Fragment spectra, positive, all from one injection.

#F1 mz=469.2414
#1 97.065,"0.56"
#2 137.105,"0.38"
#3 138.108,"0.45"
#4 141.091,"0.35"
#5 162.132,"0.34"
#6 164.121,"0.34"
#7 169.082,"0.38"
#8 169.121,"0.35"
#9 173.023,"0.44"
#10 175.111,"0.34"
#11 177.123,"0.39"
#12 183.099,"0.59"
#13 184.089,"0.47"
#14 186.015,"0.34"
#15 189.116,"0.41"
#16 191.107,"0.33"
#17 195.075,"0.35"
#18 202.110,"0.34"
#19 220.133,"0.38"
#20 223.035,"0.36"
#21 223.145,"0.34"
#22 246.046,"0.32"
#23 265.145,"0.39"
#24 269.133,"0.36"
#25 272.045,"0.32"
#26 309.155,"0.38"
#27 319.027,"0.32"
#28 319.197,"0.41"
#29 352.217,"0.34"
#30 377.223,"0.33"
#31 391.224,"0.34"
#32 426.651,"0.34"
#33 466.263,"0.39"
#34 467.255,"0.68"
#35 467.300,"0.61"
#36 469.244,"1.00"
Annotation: Tentative composition C22H38NaO9+. This ion alone may not settle the call. tR 4.6 min.

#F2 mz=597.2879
#1 108.090,"0.08"
#2 121.086,"0.08" <C5H13O3+>
#3 161.089,"0.07"
#4 169.082,"0.07" <C7H14NaO3+>
#5 173.132,"0.07" <C13H17+>
#6 183.106,"0.08"
#7 193.121,"0.07"
#8 211.093,"0.09" <C9H16NaO4+>
#9 211.134,"0.10" <C12H19O3+>
#10 227.125,"0.07" <C10H20NaO4+>
#11 234.074,"0.08"
#12 245.129,"0.08"
#13 332.123,"0.08"
#14 339.176,"0.08" <C16H28NaO6+>
#15 358.195,"0.07"
#16 365.207,"0.10"
#17 371.197,"0.11"
#18 372.192,"0.07"
#19 378.949,"0.09"
#20 379.207,"0.07" <C19H32NaO6+>
#21 383.253,"0.07" <C23H36NaO3+>
#22 395.153,"0.08"
#23 409.189,"0.11" <C21H29O8+ (loss of C7H17NaO4)>
#24 411.193,"0.11"
#25 415.073,"0.07"
#26 437.210,"0.07" <C21H34NaO8+ (loss of C7H12O4)>
#27 437.240,"0.10"
#28 446.173,"0.08"
#29 481.194,"0.09"
#30 482.125,"0.07"
#31 561.330,"0.07"
#32 564.472,"0.07"
#33 594.341,"0.08"
#34 595.341,"0.23"
#35 595.470,"0.08"
#36 597.294,"1.00" <C28H46NaO12+ (precursor)>
Annotation: The ion is C28H46NaO12+. Class: Glycerolipids. This ion alone may not settle the call. tR 4.9 min.

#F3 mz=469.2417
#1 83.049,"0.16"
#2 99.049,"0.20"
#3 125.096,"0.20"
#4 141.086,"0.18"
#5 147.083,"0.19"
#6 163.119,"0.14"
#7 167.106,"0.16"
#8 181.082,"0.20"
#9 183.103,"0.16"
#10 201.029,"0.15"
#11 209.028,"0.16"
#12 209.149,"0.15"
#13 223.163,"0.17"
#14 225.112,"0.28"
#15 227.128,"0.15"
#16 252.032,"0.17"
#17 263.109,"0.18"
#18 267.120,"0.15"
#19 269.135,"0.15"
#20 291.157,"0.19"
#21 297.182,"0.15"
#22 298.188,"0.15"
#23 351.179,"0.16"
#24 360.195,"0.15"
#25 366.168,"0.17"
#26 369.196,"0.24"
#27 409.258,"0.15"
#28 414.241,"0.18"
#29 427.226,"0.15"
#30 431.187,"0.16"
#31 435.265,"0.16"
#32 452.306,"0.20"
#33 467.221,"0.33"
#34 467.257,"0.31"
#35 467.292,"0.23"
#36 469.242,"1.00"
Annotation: Tentative composition C22H38NaO9+. This ion alone may not settle the call. tR 4.5 min.

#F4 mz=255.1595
#1 95.086,"0.06" <C7H11+ (loss of C7H12O4)>
#2 109.065,"0.05" <C7H9O+ (loss of C7H14O3)>
#3 109.104,"0.05"
#4 111.085,"0.05"
#5 126.058,"0.05"
#6 135.116,"0.06" <C10H15+ (loss of C4H8O4)>
#7 139.078,"0.11"
#8 141.055,"0.06" <C7H9O3+ (loss of C7H14O)>
#9 149.131,"0.07" <C11H17+ (loss of C3H6O4)>
#10 151.115,"0.05"
#11 151.151,"0.15"
#12 152.111,"0.05"
#13 153.075,"0.06"
#14 155.102,"0.06"
#15 163.081,"0.05"
#16 164.075,"0.05"
#17 167.144,"0.16" <C11H19O+ (loss of C3H4O3)>
#18 175.122,"0.06"
#19 175.154,"0.07"
#20 177.122,"0.05"
#21 179.104,"0.09"
#22 181.123,"0.05" <C11H17O2+ (loss of C3H6O2)>
#23 191.145,"0.08" <C13H19O+ (loss of CH2O2 + H2O)>
#24 193.170,"0.12"
#25 195.110,"0.09"
#26 195.138,"1.00" <C12H19O2+ (loss of C2H4O2)>
#27 196.142,"0.19"
#28 197.152,"0.07" <C12H21O2+ (loss of C2H2O2)>
#29 200.102,"0.05"
#30 214.841,"0.05"
#31 235.111,"0.06"
#32 236.244,"0.07"
#33 237.149,"0.14" <C14H21O3+ (loss of H2O)>
#34 239.104,"0.07"
#35 245.122,"0.06"
#36 255.159,"0.50" <C14H23O4+ (precursor)>
Annotation: C14H23O4+; most likely C14H22O4 as [M+H]+. No structure assigned. tR 4.5 min.

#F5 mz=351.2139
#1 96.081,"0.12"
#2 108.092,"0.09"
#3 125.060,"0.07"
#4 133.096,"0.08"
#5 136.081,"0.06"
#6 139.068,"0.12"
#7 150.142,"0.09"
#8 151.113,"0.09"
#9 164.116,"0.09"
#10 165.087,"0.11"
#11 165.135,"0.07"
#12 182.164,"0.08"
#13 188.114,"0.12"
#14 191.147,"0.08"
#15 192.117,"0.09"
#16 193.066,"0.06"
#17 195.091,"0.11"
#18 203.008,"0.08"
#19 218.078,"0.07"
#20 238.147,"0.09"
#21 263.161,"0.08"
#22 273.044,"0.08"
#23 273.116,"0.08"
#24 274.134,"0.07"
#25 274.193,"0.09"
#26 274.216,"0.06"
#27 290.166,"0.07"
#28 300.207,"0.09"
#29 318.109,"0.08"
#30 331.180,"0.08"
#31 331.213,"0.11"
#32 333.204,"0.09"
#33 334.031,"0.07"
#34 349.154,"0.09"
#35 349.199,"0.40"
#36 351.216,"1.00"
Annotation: Tentative composition C20H31O5+. A better scan would help confirm this. tR 4.5 min.

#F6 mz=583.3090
#1 83.049,"0.02" <C5H7O+>
#2 93.033,"0.02"
#3 97.055,"0.03"
#4 151.103,"0.03"
#5 157.093,"0.02"
#6 171.079,"0.03"
#7 197.079,"0.03"
#8 199.131,"0.02"
#9 208.102,"0.03"
#10 211.110,"0.02"
#11 211.132,"0.04"
#12 227.128,"0.04"
#13 233.110,"0.03"
#14 238.160,"0.03"
#15 245.144,"0.05"
#16 281.174,"0.03"
#17 308.207,"0.02"
#18 309.166,"0.03"
#19 310.176,"0.03"
#20 323.979,"0.03"
#21 340.215,"0.02"
#22 373.222,"0.04"
#23 387.257,"0.03"
#24 395.205,"0.11"
#25 396.205,"0.03"
#26 399.199,"0.03"
#27 409.221,"0.05"
#28 410.223,"0.03"
#29 423.201,"0.07" <C20H32NaO8+ (loss of C8H16O3)>
#30 424.205,"0.03"
#31 450.191,"0.03"
#32 458.669,"0.04"
#33 581.296,"0.07"
#34 581.329,"0.05"
#35 581.387,"0.03"
#36 583.308,"1.00" <C28H48NaO11+ (precursor)>
Annotation: Tentative composition C28H48NaO11+. tR 4.9 min.

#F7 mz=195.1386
#1 101.059,"0.25" <C5H9O2+ (loss of C7H10)>
#2 107.084,"0.22" <C8H11+ (loss of C4H8O2)>
#3 109.101,"0.27" <C8H13+ (loss of C4H6O2)>
#4 111.043,"0.14" <C6H7O2+ (loss of C6H12)>
#5 129.981,"0.21"
#6 130.035,"0.21"
#7 134.102,"0.27"
#8 135.114,"0.13"
#9 139.076,"0.39" <C8H11O2+ (loss of C4H8)>
#10 149.131,"0.29" <C11H17+ (loss of CH2O2)>
#11 151.147,"0.20" <C11H19+ (loss of CO2)>
#12 158.963,"0.17"
#13 167.143,"0.36" <C11H19O+ (loss of CO)>
#14 171.035,"0.19"
#15 177.093,"0.19"
#16 179.105,"0.23" <C11H15O2+ (loss of CH4)>
#17 179.137,"0.22"
#18 195.138,"1.00" <C12H19O2+ (precursor)>
Annotation: Tentative composition C12H19O2+. tR 4.9 min.
Chance of each structure for C12H18O2 [M+H]+: 8-Ocimenyl acetate, C=CC(C)=CCC=C(C)COC(C)=O (0.15); 5,9-dimethyldeca-2,4,8-trienoic acid, CC(C)=CCCC(C)=CC=CC(=O)O (0.06); 4,4,7,7-tetramethyl-5,6-dihydro-3H-1-benzofuran-2-one, CC1(C)CCC(C)(C)C2=C1CC(=O)O2 (0.06); 5,9-dimethyldeca-3,4,8-trienoic acid, CC(=C=CCC(=O)O)CCC=C(C)C (0.03); not listed (0.70)

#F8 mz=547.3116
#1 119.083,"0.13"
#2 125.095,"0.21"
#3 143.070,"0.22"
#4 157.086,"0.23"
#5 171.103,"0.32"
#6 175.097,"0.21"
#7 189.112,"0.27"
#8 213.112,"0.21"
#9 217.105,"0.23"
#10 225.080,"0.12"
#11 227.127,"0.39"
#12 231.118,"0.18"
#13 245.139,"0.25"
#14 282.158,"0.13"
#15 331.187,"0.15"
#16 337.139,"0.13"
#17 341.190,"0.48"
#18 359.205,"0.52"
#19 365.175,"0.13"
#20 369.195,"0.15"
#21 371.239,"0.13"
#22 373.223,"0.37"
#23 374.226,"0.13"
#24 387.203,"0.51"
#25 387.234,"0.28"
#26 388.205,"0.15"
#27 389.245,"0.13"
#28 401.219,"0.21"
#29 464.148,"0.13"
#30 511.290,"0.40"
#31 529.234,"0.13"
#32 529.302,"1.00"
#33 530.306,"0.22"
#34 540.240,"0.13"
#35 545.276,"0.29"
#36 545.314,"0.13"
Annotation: Neutral losses: H2O to 529.302, 2 H2O to 511.290. Tentative formulas, best first: C27H47O11+ (score 0.77, explains 89%); C28H43N4O7+ (score 0.15, explains 95%). If right, neutral C27H46O11, [M+H]+. Under C27H47O11+: assigned ions: 529.302 C27H45O10+, 511.290 C27H43O9+, 401.219 C20H33O8+, 387.234 C20H35O7+, 387.203 C19H31O8+, 373.223 C19H33O7+, 371.239 C20H35O6+, 369.195 C19H29O7+, 359.205 C18H31O7+, 245.139 C12H21O5+, 231.118 C18H15+, 227.127 C12H19O4+, 217.105 C10H17O5+, 213.112 C11H17O4+, 189.112 C9H17O4+, 175.097 C8H15O4+, 171.103 C9H15O3+, 157.086 C8H13O3+, 143.070 C7H11O3+, 125.095 C8H13O+. tR 4.8 min.

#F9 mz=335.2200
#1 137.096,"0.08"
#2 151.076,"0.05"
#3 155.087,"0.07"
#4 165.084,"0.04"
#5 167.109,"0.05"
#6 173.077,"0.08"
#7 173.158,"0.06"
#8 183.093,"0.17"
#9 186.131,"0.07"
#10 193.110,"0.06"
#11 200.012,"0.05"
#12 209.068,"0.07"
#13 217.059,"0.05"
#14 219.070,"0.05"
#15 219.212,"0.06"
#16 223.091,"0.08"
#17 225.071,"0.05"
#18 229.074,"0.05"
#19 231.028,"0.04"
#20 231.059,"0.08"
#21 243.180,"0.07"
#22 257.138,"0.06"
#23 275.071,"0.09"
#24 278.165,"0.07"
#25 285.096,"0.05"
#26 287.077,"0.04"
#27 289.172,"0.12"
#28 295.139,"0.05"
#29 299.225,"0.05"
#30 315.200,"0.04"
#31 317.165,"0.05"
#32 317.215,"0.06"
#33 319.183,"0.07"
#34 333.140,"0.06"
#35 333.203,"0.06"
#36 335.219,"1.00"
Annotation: Tentative composition C20H31O4+. A better scan would help confirm this. tR 4.8 min.

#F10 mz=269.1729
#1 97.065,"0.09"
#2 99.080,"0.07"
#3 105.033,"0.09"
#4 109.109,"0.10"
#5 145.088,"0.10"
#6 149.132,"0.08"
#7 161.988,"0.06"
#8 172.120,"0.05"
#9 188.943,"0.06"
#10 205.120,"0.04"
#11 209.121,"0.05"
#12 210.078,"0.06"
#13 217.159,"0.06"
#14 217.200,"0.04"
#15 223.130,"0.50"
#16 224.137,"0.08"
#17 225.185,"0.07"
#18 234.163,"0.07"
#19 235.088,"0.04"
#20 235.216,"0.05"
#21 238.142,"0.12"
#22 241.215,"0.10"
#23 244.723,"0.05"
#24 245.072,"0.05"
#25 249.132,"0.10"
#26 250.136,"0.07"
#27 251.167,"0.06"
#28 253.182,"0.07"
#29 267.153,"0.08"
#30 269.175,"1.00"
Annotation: Neutral losses: CO2 to 225.185, C2H6O to 223.130. Tentative formulas, best first: C15H25O4+ (score 0.14, explains 48%). tR 4.7 min.

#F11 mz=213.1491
#1 85.067,"0.06" <C5H9O+ (loss of C7H12O2)>
#2 91.053,"0.07" <C7H7+ (loss of C5H14O3)>
#3 93.073,"0.08"
#4 95.083,"0.06"
#5 108.102,"0.05"
#6 109.101,"0.12" <C8H13+ (loss of C4H8O3)>
#7 111.048,"0.05"
#8 111.085,"0.06"
#9 112.085,"0.07"
#10 125.073,"0.06"
#11 125.094,"0.13"
#12 135.089,"0.06"
#13 139.074,"0.13" <C8H11O2+ (loss of C4H10O)>
#14 139.118,"0.04"
#15 143.106,"0.05" <C8H15O2+ (loss of C4H6O)>
#16 149.058,"0.08"
#17 149.133,"0.07" <C11H17+ (loss of CH2O2 + H2O)>
#18 151.151,"0.24"
#19 153.100,"0.09"
#20 167.145,"0.15"
#21 177.133,"0.07"
#22 195.047,"0.04"
#23 195.088,"0.03"
#24 195.138,"1.00" <C12H19O2+ (loss of H2O)>
#25 195.163,"0.05"
#26 196.147,"0.05"
#27 201.038,"0.05"
#28 213.148,"0.15" <C12H21O3+ (precursor)>
Annotation: The ion is C12H21O3+. A better scan would help confirm this. tR 4.9 min.

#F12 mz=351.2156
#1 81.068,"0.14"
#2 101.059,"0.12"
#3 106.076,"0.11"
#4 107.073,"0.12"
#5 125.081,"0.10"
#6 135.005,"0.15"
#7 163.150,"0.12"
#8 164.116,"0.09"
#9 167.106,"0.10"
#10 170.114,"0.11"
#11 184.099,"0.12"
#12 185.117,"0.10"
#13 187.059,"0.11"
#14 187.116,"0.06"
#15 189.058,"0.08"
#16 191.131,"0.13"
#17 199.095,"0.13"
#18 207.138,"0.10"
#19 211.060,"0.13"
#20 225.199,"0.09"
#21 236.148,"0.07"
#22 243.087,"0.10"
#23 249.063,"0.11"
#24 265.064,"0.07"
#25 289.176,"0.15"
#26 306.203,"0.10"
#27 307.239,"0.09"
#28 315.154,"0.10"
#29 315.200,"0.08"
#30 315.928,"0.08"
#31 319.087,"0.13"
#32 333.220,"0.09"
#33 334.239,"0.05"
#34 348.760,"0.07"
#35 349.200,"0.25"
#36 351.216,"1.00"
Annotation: Tentative composition C20H31O5+. A better scan would help confirm this. tR 4.4 min.

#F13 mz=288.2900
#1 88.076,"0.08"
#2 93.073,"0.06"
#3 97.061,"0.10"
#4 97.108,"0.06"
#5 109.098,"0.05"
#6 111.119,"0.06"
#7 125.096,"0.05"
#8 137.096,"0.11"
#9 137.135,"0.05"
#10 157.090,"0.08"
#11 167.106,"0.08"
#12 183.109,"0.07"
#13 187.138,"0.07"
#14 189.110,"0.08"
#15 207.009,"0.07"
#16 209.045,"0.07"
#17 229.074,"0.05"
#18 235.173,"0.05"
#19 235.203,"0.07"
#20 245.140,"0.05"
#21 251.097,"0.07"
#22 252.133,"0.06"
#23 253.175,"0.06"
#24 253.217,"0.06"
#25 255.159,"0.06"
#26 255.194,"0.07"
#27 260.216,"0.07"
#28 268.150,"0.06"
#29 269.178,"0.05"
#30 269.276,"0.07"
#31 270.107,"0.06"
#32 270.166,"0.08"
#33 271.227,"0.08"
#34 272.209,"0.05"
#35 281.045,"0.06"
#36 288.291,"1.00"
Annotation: Tentative composition C17H38NO2+. A better scan would help confirm this. tR 4.9 min.

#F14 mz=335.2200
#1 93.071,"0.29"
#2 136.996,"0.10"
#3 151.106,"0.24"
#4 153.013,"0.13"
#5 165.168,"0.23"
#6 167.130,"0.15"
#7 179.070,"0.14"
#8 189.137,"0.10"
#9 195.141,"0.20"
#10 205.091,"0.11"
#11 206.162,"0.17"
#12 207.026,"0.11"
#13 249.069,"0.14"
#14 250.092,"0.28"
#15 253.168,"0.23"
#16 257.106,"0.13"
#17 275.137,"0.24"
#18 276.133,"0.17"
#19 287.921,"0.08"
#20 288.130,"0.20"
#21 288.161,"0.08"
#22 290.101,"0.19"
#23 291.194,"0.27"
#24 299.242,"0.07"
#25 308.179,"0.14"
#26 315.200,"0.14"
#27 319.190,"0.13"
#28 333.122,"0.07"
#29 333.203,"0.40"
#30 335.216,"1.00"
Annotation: Neutral losses: HCl to 299.242. Small ions: 151.106 C5H15N2O3+, 93.071 C7H9+. tR 4.9 min.

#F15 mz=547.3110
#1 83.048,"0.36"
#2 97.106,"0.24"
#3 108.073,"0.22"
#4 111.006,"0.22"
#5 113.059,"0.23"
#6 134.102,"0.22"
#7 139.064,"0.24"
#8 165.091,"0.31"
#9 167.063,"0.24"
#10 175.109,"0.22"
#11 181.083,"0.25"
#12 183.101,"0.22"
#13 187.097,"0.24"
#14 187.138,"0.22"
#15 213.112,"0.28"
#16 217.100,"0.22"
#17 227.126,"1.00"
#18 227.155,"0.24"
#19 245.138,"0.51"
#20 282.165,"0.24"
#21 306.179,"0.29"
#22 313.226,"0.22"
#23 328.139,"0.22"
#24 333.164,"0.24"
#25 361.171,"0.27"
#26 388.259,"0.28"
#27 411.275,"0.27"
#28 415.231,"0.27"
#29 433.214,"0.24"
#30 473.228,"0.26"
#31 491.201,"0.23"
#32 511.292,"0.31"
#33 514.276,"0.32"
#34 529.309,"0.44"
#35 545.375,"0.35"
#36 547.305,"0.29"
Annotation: Neutral losses: 2 H2O to 511.292. tR 4.8 min.

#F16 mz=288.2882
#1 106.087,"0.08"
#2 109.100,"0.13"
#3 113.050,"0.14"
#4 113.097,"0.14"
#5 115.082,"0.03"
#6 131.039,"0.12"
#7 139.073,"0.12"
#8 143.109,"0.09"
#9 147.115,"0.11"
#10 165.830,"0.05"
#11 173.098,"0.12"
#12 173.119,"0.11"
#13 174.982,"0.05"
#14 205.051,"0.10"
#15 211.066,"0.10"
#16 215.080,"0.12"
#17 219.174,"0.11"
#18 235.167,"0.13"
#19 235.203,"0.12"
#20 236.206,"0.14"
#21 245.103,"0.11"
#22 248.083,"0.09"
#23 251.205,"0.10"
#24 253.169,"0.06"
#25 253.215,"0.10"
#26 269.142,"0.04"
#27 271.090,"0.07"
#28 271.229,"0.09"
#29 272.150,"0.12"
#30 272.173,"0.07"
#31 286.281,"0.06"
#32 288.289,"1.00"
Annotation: Tentative composition C17H38NO2+. A better scan would help confirm this. tR 4.7 min.

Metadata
MS platform: maXis
Study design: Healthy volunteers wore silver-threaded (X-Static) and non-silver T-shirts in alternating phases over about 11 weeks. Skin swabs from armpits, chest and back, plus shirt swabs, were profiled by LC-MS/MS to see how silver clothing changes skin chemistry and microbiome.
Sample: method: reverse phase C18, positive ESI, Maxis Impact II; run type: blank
Project: Lululemon clothes study
Tags: clothes, beauty
